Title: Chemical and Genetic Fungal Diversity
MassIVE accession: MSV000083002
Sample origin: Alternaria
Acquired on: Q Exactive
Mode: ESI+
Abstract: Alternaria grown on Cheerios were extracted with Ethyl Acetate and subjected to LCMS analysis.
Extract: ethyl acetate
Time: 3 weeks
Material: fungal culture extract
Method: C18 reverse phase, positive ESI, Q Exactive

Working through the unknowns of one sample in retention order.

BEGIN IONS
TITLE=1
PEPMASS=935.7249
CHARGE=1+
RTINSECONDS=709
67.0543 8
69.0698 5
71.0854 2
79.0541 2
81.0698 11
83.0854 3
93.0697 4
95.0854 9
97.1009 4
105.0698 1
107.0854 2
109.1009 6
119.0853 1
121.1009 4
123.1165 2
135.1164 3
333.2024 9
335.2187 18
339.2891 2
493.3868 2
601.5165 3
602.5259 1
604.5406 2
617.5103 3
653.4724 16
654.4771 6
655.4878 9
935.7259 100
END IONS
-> Ion formula probably C57H100NaO8+.
Peak formulas, by exact mass: 67.0543: C5H7+ | 69.0698: C5H9+ | 71.0854: C5H11+ | 79.0541: C6H7+ | 81.0698: C6H9+ | 83.0854: C6H11+ | 93.0697: C7H9+ | 95.0854: C7H11+ | 97.1009: C7H13+ | 105.0698: C8H9+ | 107.0854: C8H11+ | 109.1009: C8H13+ | 119.0853: C9H11+ | 121.1009: C9H13+ | 123.1165: C9H15+ | 135.1164: C10H15+ | 333.2024: C18H30NaO4+ | 335.2187: C18H32NaO4+ | 339.2891: C21H39O3+ | 617.5103: C37H70NaO5+ | 653.4724: C39H66NaO6+ | 655.4878: C39H68NaO6+ | 935.7259: precursor

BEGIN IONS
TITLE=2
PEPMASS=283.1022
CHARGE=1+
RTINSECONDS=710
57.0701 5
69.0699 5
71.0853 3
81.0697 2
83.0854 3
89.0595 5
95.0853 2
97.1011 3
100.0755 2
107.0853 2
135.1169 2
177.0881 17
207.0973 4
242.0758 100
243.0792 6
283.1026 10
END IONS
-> Candidate ion formulas, none certain: C14H20ClN2S+ (67% of fragment height). Small ions: 57.0701 C4H9+.

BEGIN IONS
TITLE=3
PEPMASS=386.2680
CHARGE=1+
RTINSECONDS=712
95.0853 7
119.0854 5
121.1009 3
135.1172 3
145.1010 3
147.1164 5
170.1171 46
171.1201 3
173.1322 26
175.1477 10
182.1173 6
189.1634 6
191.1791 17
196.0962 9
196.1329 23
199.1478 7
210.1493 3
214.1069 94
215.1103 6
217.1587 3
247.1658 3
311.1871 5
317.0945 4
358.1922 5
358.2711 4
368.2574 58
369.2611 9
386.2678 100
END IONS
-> Ion C24H36NO3+, likely [M+H]+ of C24H35NO3; structure open.
Peak formulas, by exact mass: 95.0853: C7H11+ | 119.0854: C9H11+ | 147.1164: C11H15+ | 170.1171: C9H16NO2+ | 173.1322: C13H17+ | 175.1477: C13H19+ | 182.1173: C10H16NO2+ | 189.1634: C14H21+ (loss of C10H15NO3) | 191.1791: C14H23+ (loss of C10H13NO3) | 196.0962: C10H14NO3+ (loss of C14H22) | 196.1329: C11H18NO2+ (loss of C13H18O) | 199.1478: C15H19+ (loss of C9H17NO3) | 368.2574: C24H34NO2+ (loss of H2O) | 386.2678: precursor

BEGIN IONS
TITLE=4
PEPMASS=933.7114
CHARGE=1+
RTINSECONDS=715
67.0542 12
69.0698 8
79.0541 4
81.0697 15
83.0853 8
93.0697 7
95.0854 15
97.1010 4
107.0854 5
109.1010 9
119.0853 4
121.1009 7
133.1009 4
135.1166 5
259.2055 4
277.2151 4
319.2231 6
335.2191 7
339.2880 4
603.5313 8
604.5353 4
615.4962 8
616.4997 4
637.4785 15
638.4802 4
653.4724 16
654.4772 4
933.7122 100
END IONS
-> Ion formula probably C57H98NaO8+.
Peak formulas, by exact mass: 67.0542: C5H7+ | 69.0698: C5H9+ | 79.0541: C6H7+ | 81.0697: C6H9+ | 83.0853: C6H11+ | 93.0697: C7H9+ | 95.0854: C7H11+ | 97.1010: C7H13+ | 107.0854: C8H11+ | 109.1010: C8H13+ | 119.0853: C9H11+ | 121.1009: C9H13+ | 133.1009: C10H13+ | 135.1166: C10H15+ | 259.2055: C18H27O+ | 277.2151: C18H29O2+ | 319.2231: C18H32NaO3+ | 335.2191: C18H32NaO4+ | 339.2880: C21H39O3+ | 637.4785: C39H66NaO5+ | 653.4724: C39H66NaO6+ | 933.7122: precursor

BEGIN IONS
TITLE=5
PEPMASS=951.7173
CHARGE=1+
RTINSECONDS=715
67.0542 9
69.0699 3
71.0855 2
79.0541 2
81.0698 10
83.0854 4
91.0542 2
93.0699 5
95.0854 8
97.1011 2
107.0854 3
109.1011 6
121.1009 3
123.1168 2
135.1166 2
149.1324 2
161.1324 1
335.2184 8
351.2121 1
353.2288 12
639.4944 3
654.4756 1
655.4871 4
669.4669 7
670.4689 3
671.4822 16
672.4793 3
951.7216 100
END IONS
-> Small ions: 161.1324 C12H17+, 149.1324 C11H17+, 135.1166 C10H15+, 123.1168 C9H15+, 121.1009 C9H13+, 109.1011 C8H13+, 107.0854 C8H11+, 97.1011 C7H13+, 95.0854 C7H11+, 93.0699 C7H9+, 91.0542 C7H7+, 83.0854 C6H11+, 81.0698 C6H9+, 79.0541 C6H7+, 71.0855 C5H11+, 69.0699 C5H9+, 67.0542 C5H7+.

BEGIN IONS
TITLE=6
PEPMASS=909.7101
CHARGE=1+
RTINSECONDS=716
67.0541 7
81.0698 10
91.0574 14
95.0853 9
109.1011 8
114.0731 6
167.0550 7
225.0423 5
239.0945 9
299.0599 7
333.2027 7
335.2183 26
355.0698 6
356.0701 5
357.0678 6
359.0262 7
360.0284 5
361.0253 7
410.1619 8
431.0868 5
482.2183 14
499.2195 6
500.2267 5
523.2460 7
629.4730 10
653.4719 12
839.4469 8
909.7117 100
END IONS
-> Ion formula probably C55H98NaO8+. This scan alone may not settle the call.

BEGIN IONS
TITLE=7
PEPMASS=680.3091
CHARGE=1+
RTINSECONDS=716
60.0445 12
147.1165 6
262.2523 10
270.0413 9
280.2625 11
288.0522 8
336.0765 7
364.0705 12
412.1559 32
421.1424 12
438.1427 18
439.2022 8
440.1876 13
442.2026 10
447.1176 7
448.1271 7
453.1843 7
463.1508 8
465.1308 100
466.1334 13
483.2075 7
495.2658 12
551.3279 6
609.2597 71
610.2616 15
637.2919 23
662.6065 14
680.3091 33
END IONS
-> Small ions: 147.1165 C11H15+, 60.0445 C2H6NO+.

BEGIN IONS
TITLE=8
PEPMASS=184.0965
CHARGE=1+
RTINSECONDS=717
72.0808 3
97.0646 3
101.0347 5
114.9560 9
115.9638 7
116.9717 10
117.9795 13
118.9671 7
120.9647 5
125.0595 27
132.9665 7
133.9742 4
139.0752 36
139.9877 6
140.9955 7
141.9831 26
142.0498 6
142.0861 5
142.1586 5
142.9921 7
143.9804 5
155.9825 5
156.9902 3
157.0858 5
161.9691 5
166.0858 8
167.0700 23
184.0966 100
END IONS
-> Composition C9H14NO3+; not identified further.
